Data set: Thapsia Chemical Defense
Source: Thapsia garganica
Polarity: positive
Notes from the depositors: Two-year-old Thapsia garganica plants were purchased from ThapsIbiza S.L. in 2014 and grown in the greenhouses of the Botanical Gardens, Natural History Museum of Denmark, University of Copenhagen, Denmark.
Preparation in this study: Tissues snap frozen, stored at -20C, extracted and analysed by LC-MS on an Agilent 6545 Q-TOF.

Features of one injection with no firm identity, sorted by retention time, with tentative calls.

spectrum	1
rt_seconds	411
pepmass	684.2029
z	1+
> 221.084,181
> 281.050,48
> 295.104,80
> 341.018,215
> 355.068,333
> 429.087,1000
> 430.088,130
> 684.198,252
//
Likely siloxane background ion.

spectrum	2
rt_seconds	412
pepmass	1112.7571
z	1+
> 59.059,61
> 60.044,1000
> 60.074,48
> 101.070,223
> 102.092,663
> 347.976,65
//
Low-mass fragments fit 101.070 C4H9N2O+, 60.044 C2H6NO+. No confident formula. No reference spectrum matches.

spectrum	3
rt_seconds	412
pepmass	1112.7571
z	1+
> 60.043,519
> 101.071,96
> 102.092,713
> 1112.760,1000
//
Low-mass fragments fit 102.092 C5H12NO+, 101.071 C4H9N2O+, 60.043 C2H6NO+. No confident formula. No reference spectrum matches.

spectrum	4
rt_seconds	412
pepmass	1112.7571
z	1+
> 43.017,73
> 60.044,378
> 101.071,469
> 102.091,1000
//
Low-mass fragments fit 101.071 C4H9N2O+, 60.044 C2H6NO+, 43.017 C2H3O+. No confident formula. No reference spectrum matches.

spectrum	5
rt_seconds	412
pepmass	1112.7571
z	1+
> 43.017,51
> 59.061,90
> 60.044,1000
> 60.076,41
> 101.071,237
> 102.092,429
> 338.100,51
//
Low-mass fragments fit 102.092 C5H12NO+, 101.071 C4H9N2O+, 60.044 C2H6NO+, 59.061 C2H7N2+, 43.017 C2H3O+. No confident formula. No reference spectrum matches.

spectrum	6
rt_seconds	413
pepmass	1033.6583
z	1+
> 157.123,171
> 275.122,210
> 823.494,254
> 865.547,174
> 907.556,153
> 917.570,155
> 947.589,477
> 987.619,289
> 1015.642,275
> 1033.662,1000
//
Losses from the precursor: H2O to 1015.642, C2H6O to 987.619. Low-mass fragments fit 157.123 C9H17O2+. No confident formula. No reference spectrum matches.

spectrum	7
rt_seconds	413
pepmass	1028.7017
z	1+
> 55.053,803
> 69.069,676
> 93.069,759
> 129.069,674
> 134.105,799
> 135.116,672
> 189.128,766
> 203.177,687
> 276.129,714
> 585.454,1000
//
Low-mass fragments fit 135.116 C10H15+, 129.069 C10H9+, 69.069 C5H9+. No confident formula. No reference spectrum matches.

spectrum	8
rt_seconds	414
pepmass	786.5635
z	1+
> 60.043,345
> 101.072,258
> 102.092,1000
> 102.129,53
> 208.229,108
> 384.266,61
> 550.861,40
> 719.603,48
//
Low-mass fragments fit 102.092 C5H12NO+, 101.072 C4H9N2O+, 60.043 C2H6NO+. No confident formula. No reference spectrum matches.

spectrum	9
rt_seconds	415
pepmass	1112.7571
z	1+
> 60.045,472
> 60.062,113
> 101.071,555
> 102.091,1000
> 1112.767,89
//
Low-mass fragments fit 101.071 C4H9N2O+, 60.045 C2H6NO+. No confident formula. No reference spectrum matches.

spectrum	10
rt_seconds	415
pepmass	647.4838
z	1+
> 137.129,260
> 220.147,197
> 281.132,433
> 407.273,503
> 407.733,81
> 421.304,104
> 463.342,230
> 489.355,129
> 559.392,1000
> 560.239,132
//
Tentative composition C37H68NaO7+. This ion alone may not settle the call.
Peak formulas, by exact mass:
- 559.392 C32H56NaO6+ (C5H12O lost)
- 489.355 C28H50NaO5+
- 463.342 C28H47O5+
- 407.273 C22H40NaO5+
- 220.147 C14H20O2+•

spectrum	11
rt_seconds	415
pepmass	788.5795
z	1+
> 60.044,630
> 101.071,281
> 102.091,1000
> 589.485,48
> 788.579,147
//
Low-mass fragments fit 101.071 C4H9N2O+, 60.044 C2H6NO+. No confident formula. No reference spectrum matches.

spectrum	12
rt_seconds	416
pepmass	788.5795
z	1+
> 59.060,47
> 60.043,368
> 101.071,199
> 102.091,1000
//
Low-mass fragments fit 101.071 C4H9N2O+, 60.043 C2H6NO+. No confident formula. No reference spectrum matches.

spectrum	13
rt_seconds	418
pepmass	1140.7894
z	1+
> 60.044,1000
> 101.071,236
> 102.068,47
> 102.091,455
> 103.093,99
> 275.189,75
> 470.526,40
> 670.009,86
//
Low-mass fragments fit 101.071 C4H9N2O+, 60.044 C2H6NO+. No confident formula. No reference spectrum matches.

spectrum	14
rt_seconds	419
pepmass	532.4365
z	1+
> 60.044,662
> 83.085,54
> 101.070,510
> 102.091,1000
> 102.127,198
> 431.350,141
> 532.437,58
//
Low-mass fragments fit 102.127 C6H16N+, 101.070 C4H9N2O+, 83.085 C6H11+, 60.044 C2H6NO+. No confident formula. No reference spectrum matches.

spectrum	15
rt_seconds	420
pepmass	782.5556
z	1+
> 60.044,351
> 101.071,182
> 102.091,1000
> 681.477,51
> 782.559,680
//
Low-mass fragments fit 101.071 C4H9N2O+, 60.044 C2H6NO+. No confident formula. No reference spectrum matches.

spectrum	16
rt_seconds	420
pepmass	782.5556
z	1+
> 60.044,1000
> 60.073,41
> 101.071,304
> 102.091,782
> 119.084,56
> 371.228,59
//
Low-mass fragments fit 101.071 C4H9N2O+, 60.044 C2H6NO+. No confident formula. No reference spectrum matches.

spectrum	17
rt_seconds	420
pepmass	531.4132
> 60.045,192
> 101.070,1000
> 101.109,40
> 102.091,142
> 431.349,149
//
Low-mass fragments fit 101.070 C4H9N2O+, 60.045 C2H6NO+. Ranked ion formulas (unconfirmed): C32H55N2O4+ (79% of fragment height). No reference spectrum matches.

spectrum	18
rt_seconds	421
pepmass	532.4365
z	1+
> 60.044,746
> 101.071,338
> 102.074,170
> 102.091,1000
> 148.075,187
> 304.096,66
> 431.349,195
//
Low-mass fragments fit 101.071 C4H9N2O+, 60.044 C2H6NO+. No confident formula. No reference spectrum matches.

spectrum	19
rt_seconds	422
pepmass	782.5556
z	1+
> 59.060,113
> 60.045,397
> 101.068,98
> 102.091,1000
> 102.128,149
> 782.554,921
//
Low-mass fragments fit 102.128 C6H16N+, 60.045 C2H6NO+, 59.060 C2H7N2+. No confident formula. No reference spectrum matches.

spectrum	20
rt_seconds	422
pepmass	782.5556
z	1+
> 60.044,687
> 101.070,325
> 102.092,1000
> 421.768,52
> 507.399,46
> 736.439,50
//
Low-mass fragments fit 102.092 C5H12NO+, 101.070 C4H9N2O+, 60.044 C2H6NO+. No confident formula. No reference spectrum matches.

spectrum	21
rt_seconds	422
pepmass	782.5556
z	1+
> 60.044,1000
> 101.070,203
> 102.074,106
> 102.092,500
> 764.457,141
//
Low-mass fragments fit 102.092 C5H12NO+, 101.070 C4H9N2O+, 60.044 C2H6NO+. No confident formula. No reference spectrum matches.

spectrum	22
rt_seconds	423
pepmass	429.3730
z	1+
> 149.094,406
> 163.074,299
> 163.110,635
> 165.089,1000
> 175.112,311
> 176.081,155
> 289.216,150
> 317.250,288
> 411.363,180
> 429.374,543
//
Ion C29H49O2+, likely [M+H]+ of C29H48O2; structure open.
Structure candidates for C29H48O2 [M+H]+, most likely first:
- CC(=CCCC(C)CCCC1(C)CCc2c(C)c(O)c(C)c(C)c2O1)CCCC(C)C 0.30
- not listed 0.70
Peak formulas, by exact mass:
- 429.374 precursor
- 411.363 C29H47O+ (H2O lost)
- 289.216 C19H29O2+
- 175.112 C12H15O+
- 165.089 C10H13O2+
- 163.110 C11H15O+
- 163.074 C10H11O2+

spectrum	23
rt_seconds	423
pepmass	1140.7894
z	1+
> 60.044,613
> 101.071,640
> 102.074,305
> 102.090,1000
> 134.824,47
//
Low-mass fragments fit 101.071 C4H9N2O+, 60.044 C2H6NO+. No confident formula. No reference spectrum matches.

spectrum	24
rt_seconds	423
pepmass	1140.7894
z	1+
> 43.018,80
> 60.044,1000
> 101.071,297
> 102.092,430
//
Low-mass fragments fit 102.092 C5H12NO+, 101.071 C4H9N2O+, 60.044 C2H6NO+, 43.018 C2H3O+. No confident formula. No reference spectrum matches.

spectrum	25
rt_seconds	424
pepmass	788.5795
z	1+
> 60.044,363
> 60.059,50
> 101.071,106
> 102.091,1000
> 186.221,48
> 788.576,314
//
Low-mass fragments fit 101.071 C4H9N2O+, 60.044 C2H6NO+. No confident formula. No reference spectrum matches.

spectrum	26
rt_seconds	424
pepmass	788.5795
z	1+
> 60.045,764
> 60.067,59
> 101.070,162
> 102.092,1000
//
Low-mass fragments fit 101.070 C4H9N2O+, 60.045 C2H6NO+. No confident formula. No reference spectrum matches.

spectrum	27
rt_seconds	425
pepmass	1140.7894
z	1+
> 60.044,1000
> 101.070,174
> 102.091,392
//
Low-mass fragments fit 101.070 C4H9N2O+, 60.044 C2H6NO+. No confident formula. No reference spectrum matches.

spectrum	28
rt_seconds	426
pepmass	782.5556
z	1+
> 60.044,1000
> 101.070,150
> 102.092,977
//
Low-mass fragments fit 101.070 C4H9N2O+, 60.044 C2H6NO+. No confident formula. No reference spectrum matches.

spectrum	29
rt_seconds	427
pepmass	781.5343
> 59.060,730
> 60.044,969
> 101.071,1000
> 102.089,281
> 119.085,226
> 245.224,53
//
Low-mass fragments fit 101.071 C4H9N2O+, 60.044 C2H6NO+, 59.060 C2H7N2+. No confident formula. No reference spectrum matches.

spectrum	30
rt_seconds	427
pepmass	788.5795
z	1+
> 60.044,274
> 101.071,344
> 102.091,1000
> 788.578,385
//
Low-mass fragments fit 101.071 C4H9N2O+, 60.044 C2H6NO+. No confident formula. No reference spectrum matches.
